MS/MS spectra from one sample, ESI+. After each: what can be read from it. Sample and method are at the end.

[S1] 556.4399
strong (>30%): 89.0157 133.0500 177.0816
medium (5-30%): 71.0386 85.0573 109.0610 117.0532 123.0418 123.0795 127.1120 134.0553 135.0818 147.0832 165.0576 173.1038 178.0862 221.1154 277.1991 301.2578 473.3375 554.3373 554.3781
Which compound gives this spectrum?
Small ions: 133.0500 C5H9O4+, 127.1120 C8H15O+. Retention 3.7 min.

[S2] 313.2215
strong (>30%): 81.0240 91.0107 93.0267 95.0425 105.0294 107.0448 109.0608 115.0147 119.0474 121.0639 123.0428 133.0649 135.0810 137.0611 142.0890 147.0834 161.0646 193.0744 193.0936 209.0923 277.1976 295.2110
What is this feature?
Precursor loses H2O to 295.2110. Retention 3.3 min.

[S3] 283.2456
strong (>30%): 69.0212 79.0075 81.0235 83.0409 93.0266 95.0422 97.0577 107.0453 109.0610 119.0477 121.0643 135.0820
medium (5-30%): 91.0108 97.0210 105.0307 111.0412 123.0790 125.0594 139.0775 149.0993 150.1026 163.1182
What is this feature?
Unknown. Retention 3.6 min.

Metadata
Mass spectrometer: impact HD
Preparation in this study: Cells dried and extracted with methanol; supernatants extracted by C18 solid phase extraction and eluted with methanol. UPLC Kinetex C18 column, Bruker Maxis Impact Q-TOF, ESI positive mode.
Sample: extract: methanol; C18 solid phase extraction; run type: medium control; material: culture supernatant (exometabolome)
Data set: Pseudo-nitzschia multistriata
Keywords: Pseudo-nitzschia, Natural Products, Endometabolome, Exometabolome
